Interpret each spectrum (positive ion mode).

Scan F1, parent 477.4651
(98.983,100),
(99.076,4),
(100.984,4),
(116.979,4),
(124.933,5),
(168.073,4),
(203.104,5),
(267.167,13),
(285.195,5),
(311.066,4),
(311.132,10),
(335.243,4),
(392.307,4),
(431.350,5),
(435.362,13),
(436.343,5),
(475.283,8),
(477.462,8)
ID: Tentative composition C32H61O2+. This ion alone may not settle the call. Some main peaks are unassigned, so the spectrum may be mixed. Retention 9.7 min.

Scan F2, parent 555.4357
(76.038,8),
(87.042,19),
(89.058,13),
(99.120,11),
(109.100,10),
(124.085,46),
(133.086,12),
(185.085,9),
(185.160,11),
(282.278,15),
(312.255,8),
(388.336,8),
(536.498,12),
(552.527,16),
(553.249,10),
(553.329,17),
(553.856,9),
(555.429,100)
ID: Fragments with one fitting formula: 133.086 C6H13O3+, 109.100 C8H13+, 76.038 C2H6NO2+. No formula scored well. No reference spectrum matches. Retention 9.6 min.

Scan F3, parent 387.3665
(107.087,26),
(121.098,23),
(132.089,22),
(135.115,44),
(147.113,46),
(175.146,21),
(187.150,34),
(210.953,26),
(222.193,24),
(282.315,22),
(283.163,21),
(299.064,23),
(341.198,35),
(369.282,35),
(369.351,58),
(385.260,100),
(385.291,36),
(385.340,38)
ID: Tentative composition C24H51OS+. A better scan would help confirm this. Retention 9.6 min.

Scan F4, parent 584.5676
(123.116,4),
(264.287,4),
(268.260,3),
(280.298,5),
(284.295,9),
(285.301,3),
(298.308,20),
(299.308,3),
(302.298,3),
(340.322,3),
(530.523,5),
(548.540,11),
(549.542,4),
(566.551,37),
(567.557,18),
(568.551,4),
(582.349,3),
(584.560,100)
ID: Fragments with one fitting formula: 123.116 C9H15+. No formula scored well. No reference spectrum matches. Retention 9.9 min.

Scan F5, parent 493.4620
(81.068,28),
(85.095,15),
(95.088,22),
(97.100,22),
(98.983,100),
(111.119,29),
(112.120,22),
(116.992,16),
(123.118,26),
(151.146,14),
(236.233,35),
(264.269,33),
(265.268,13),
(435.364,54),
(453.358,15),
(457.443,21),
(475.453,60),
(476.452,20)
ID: Fragments with one fitting formula: 151.146 C11H19+, 97.100 C7H13+. No formula scored well. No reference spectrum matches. Retention 9.3 min.

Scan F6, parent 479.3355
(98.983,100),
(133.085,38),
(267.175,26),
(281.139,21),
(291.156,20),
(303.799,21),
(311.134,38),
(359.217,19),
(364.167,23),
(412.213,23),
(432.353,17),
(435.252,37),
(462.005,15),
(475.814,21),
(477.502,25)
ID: Tentative composition C26H48NaO6+. A better scan would help confirm this. Retention 10.0 min.

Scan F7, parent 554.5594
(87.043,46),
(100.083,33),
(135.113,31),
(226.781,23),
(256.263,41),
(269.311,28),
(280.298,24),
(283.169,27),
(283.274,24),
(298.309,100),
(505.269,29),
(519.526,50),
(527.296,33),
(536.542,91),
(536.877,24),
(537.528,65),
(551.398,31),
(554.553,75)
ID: Precursor loses NH3 to 537.528. Fragments with one fitting formula: 87.043 C4H7O2+. No formula scored well. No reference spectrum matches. Retention 10.4 min.

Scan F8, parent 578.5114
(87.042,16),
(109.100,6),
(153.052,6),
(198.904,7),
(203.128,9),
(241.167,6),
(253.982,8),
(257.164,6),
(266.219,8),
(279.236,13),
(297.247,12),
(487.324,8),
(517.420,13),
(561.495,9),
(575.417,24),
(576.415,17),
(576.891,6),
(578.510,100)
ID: Tentative composition C36H68NO4+. A better scan would help confirm this. Retention 9.3 min.

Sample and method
Source: Homo sapiens
Instrument: maXis
Study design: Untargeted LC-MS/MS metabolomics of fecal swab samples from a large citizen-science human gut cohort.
Clinical group: unhealthy (not otherwise specified)
Material: feces
Extract: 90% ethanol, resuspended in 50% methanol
Title: AmericanGut3K dataset
Keywords: Fecal
Accession: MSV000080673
